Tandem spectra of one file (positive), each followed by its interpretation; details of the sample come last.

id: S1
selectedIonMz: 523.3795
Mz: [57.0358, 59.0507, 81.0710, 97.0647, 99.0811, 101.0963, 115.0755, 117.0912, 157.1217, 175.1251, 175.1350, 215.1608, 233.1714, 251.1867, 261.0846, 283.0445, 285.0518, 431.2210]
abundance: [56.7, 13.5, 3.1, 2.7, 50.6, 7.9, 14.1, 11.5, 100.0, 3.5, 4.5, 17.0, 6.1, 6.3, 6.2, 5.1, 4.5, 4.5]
Ion C27H55O9+, likely [M+H]+ of C27H54O9; structure open. Likely class: Organooxygen compounds. Estimated probability 0.89. Retention 20.1 min.
Chance of each structure: PPG (9), CC(O)COC(C)COC(C)COC(C)COC(C)COC(C)COC(C)COC(C)COC(C)CO as [M+H-H2O]+ 0.16; C=CCOCC(C)OCC(C)OCC(C)OCC(C)OCC(C)OCC(C)OCC(C)OCC(C)O as [M+H]+ (in silico) 0.14; C=CCOC(C)COC(C)COC(C)COC(C)COC(C)COC(C)COC(C)COC(C)CO as [M+H]+ (in silico) 0.03; something else 0.67
Annotated peaks: 59.0507: C3H7O+; 99.0811: C6H11O+; 101.0963: C6H13O+; 115.0755: C6H11O2+; 117.0912: C6H13O2+; 157.1217: C9H17O2+; 175.1350: C9H19O3+; 251.1867: C12H27O5+

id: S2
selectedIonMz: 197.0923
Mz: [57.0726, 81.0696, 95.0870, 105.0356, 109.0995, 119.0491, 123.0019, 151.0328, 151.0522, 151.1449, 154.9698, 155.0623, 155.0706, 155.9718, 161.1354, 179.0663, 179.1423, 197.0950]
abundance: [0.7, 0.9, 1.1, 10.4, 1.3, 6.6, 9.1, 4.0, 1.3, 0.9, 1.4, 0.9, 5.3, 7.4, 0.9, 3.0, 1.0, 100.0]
Precursor loses C2H6O to 151.0522. By mass alone: 95.0870 C7H11+. Retention 20.5 min.

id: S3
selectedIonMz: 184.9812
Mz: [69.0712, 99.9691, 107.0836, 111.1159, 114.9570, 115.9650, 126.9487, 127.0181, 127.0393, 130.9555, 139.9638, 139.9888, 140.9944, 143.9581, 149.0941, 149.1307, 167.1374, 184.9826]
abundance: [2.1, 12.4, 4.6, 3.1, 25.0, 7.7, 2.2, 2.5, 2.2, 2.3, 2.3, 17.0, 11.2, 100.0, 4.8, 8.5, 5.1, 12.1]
Reads as inorganic or metal-containing ion. Estimated probability 0.80. Retention 20.3 min.

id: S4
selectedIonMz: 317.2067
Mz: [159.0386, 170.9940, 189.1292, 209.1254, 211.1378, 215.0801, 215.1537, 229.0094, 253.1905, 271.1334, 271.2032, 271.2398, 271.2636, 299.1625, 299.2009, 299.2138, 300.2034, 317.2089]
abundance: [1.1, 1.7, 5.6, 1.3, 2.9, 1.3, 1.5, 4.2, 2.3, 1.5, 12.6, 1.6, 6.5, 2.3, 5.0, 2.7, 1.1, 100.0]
Best ion formula, uncertain: C20H29O3+. This scan alone may not settle the call. Retention 20.3 min.

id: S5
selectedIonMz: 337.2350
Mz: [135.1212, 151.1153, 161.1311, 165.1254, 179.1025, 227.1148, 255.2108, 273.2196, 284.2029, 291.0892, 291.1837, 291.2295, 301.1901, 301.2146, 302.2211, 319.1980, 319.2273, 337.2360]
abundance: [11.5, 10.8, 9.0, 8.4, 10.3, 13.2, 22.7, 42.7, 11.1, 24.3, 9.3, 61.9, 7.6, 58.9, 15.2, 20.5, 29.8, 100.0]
Best ion formula, uncertain: C20H33O4+. Estimated probability 0.83. Retention 20.2 min.
Annotated peaks: 161.1311: C12H17+; 255.2108: C19H27+ loss of CH6O4; 273.2196: C19H29O+ loss of CH2O2 + H2O; 291.2295: C19H31O2+ loss of CH2O2; 301.2146: C20H29O2+ loss of 2 H2O; 319.2273: C20H31O3+ loss of H2O; 337.2360: precursor

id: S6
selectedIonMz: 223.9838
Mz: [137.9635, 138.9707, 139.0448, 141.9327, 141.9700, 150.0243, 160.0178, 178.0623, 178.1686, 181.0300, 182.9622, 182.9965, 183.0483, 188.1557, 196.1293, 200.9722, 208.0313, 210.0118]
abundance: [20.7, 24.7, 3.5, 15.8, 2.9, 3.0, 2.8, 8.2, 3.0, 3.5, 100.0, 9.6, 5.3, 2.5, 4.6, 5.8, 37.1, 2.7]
Reads as inorganic or metal-containing ion. Estimated probability 0.80. Retention 20.3 min.

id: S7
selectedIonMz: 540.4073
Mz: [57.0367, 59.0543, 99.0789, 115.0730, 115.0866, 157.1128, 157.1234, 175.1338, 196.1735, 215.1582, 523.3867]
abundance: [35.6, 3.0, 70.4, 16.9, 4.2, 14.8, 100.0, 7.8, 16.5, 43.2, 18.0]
Best ion formula, uncertain: C27H58NO9+. This scan alone may not settle the call. Estimated probability 0.66. Retention 20.2 min.
Chance of each structure for C27H54O9 [M+NH4]+: C=CCOCC(C)OCC(C)OCC(C)OCC(C)OCC(C)OCC(C)OCC(C)OCC(C)O (in silico) 0.06; C=CCOC(C)COC(C)COC(C)COC(C)COC(C)COC(C)COC(C)COC(C)CO (in silico) 0.05; something else 0.89
Annotated peaks: 99.0789: C6H11O+; 157.1234: C9H17O2+; 175.1338: C9H19O3+; 523.3867: C27H55O9+ loss of NH3

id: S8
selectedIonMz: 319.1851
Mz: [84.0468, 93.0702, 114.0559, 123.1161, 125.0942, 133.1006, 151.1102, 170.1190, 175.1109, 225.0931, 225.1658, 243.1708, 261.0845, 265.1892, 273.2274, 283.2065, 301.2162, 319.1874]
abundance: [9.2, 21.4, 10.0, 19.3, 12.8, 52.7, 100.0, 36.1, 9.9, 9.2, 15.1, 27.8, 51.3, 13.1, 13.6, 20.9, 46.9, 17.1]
Ion C14H27N2O6+, likely [M+NH4]+ of C14H23NO6; structure open. This ion alone may not settle the call. Estimated probability 0.77. Retention 20.0 min.
Annotated peaks: 93.0702: C7H9+; 114.0559: C5H8NO2+; 123.1161: C9H15+; 133.1006: C10H13+; 151.1102: C10H15O+; 170.1190: C9H16NO2+; 175.1109: C12H15O+; 243.1708: C12H23N2O3+ loss of C2H4O3; 319.1874: precursor

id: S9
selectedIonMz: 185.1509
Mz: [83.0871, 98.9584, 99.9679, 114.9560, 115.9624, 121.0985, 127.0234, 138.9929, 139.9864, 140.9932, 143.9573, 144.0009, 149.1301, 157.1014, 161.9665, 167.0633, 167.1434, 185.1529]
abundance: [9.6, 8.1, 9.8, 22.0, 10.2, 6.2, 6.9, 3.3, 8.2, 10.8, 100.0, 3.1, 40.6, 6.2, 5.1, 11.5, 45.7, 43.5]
Precursor loses 2 H2O to 149.1301. Retention 20.4 min.

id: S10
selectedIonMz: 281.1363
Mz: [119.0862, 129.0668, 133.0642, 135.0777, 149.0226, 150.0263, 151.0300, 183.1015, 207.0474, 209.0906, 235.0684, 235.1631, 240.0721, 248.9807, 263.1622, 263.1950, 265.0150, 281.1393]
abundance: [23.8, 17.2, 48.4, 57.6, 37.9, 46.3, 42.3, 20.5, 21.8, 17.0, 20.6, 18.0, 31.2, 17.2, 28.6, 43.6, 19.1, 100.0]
Precursor loses C6H10O4 to 135.0777, C6H10O5 to 119.0862. Retention 20.5 min.

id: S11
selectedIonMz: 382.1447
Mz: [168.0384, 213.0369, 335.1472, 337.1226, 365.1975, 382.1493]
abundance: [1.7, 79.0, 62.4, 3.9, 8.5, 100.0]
Best ion formula, uncertain: C16H25NNaO8+. Estimated probability 0.64. Retention 20.2 min.
Annotated peaks: 213.0369: C7H10NaO6+; 337.1226: C15H22NaO7+ loss of CH3NO; 382.1493: precursor

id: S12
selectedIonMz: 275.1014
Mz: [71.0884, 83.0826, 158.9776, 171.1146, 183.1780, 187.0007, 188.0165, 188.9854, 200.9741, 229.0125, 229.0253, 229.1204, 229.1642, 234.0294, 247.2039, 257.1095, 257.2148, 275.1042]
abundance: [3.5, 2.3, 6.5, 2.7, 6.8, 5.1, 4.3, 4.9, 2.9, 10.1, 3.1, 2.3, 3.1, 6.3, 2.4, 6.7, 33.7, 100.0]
Ion formula C17H16NaO2+; adduct and structure open. This ion alone may not settle the call. Retention 20.4 min.

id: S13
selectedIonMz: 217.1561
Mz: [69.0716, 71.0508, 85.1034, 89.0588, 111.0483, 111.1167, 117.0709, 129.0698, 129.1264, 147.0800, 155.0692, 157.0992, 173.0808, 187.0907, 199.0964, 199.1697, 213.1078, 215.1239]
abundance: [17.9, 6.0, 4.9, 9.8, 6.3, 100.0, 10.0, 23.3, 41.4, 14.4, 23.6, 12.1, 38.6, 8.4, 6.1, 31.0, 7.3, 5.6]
By mass alone: 111.1167 C8H15+, 89.0588 C4H9O2+, 71.0508 C4H7O+, 69.0716 C5H9+. Retention 20.3 min.

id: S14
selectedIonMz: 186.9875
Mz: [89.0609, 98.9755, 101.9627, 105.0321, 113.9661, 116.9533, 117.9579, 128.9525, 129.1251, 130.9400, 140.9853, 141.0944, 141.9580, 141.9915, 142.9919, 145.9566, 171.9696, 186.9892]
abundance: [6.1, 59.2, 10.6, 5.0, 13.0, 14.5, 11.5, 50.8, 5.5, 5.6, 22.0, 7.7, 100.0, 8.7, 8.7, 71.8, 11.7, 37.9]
Reads as inorganic or metal-containing ion. Estimated probability 0.80. Retention 20.4 min.

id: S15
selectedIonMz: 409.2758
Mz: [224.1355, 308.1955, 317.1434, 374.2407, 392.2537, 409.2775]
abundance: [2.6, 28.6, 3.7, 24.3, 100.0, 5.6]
Best ion formula, uncertain: C21H37N4O4+. Estimated probability 0.89. Retention 20.4 min.
Chance of each structure for C21H33N3O4 [M+NH4]+: CC(C)(C)C(=O)Nc1cc(NC(=O)C(C)(C)C)c(O)c(NC(=O)C(C)(C)C)c1 (in silico) 0.17; something else 0.83
Annotated peaks: 308.1955: C16H26N3O3+; 374.2407: C21H32N3O3+ loss of H2O + NH3; 392.2537: C21H34N3O4+ loss of NH3; 409.2775: precursor

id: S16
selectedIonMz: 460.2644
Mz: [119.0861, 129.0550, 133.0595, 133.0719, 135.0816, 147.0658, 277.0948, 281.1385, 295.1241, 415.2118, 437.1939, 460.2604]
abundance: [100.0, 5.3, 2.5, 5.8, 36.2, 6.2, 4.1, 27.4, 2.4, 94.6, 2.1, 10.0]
Best ion formula, uncertain: C26H38NO6+. Estimated probability 0.59. Retention 19.9 min.
Annotated peaks: 119.0861: C9H11+; 129.0550: C6H9O3+; 135.0816: C9H11O+; 147.0658: C6H11O4+; 281.1385: C15H21O5+; 415.2118: C24H31O6+ loss of C2H7N

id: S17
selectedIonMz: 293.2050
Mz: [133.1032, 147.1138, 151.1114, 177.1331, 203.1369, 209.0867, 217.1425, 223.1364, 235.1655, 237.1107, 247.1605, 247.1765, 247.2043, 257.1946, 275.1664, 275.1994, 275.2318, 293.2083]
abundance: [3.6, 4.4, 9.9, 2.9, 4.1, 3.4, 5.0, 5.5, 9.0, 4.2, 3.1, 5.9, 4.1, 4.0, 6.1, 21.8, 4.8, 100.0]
Formula candidates: C13H29N2O5+, score 0.09. Retention 20.3 min.

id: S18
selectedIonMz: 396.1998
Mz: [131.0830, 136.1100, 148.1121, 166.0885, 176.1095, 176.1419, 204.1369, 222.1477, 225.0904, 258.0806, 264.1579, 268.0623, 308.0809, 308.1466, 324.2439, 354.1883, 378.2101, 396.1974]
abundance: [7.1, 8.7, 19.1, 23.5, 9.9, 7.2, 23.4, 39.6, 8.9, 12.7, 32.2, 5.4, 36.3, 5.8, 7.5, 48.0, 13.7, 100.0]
Precursor loses C2H2O to 354.1883, C5H8O4 to 264.1579. Retention 20.0 min.

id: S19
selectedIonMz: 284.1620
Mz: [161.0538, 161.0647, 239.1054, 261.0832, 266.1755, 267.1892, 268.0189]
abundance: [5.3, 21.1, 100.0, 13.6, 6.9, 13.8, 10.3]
Best ion formula, uncertain: C16H23NNaO2+. This scan alone may not settle the call. Estimated probability 0.79. Retention 20.0 min.
Annotated peaks: 239.1054: C14H16NaO2+ loss of C2H7N

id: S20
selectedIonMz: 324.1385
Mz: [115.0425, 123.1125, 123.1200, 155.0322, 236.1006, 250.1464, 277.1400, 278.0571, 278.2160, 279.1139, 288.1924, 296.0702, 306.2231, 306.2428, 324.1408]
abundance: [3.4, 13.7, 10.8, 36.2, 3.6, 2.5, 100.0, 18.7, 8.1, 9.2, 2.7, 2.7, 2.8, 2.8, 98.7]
Ion formula C14H23NNaO6+; adduct and structure open. This scan alone may not settle the call. Retention 20.0 min.

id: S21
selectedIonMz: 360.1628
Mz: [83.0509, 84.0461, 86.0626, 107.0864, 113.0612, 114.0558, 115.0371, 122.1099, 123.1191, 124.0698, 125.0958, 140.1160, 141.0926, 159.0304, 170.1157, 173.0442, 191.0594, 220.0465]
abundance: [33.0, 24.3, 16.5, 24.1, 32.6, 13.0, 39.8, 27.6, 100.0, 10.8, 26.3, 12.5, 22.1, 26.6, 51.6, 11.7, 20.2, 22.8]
By mass alone: 114.0558 C5H8NO2+, 107.0864 C8H11+, 84.0461 C4H6NO+, 83.0509 C5H7O+. Retention 20.2 min.

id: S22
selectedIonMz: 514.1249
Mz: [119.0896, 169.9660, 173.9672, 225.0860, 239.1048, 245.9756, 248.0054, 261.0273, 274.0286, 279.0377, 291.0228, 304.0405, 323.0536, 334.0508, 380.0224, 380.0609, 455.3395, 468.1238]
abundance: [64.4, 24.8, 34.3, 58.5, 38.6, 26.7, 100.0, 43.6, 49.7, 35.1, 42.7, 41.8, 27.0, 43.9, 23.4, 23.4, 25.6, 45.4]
Precursor loses CH2O2 to 468.1238. Retention 20.1 min.

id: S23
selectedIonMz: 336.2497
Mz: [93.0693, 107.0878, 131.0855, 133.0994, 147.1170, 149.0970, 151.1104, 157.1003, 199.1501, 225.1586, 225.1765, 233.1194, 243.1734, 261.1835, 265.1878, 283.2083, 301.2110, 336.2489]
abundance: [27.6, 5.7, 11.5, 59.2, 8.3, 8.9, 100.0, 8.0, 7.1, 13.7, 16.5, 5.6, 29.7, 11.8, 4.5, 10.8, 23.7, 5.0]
Ion formula C20H34NO3+; adduct and structure open. This scan alone may not settle the call. Estimated probability 0.90. Retention 20.0 min.
Annotated peaks: 93.0693: C7H9+; 131.0855: C10H11+; 133.0994: C10H13+; 147.1170: C11H15+; 149.0970: C10H13O+; 151.1104: C10H15O+; 157.1003: C12H13+; 243.1734: C17H23O+ loss of C3H11NO2; 261.1835: C17H25O2+ loss of C3H9NO; 283.2083: C20H27O+ loss of 2 H2O + NH3

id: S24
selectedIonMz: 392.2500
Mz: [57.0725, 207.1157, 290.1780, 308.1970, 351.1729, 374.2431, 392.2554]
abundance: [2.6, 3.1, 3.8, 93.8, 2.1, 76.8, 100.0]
Ion C21H34N3O4+, likely [M+H]+ of C21H33N3O4; structure open. Likely class: Benzene and substituted derivatives. This scan alone may not settle the call. Estimated probability 0.82. Retention 20.3 min.
Chance of each structure for C21H33N3O4 [M+H]+: CC(C)(C)C(=O)Nc1cc(NC(=O)C(C)(C)C)c(O)c(NC(=O)C(C)(C)C)c1 (in silico) 0.04; CC(C)CC(=O)Nc1cc(NC(=O)CC(C)C)c(O)c(NC(=O)CC(C)C)c1 (in silico) 0.03; CCCCC(=O)Nc1cc(NC(=O)CCCC)c(O)c(NC(=O)CCCC)c1 (in silico) 0.03; something else 0.90
Annotated peaks: 308.1970: C16H26N3O3+ loss of C5H8O; 374.2431: C21H32N3O3+ loss of H2O; 392.2554: precursor

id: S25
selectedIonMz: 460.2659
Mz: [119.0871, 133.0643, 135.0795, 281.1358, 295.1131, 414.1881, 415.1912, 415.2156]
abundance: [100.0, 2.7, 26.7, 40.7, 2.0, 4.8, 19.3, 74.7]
Best ion formula, uncertain: C26H38NO6+. Estimated probability 0.59. Retention 20.4 min.
Annotated peaks: 119.0871: C9H11+; 135.0795: C9H11O+; 281.1358: C15H21O5+; 415.2156: C24H31O6+ loss of C2H7N

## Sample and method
Source: Aspergillus sydowii
Mass spectrometer: TripleTOF 5600
Study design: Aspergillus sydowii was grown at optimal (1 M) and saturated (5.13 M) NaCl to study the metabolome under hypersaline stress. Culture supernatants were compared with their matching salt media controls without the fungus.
Treatment: 1 M NaCl (optimal)
Time: 4 days
Material: culture supernatant
Strain: EXF-12860
Method: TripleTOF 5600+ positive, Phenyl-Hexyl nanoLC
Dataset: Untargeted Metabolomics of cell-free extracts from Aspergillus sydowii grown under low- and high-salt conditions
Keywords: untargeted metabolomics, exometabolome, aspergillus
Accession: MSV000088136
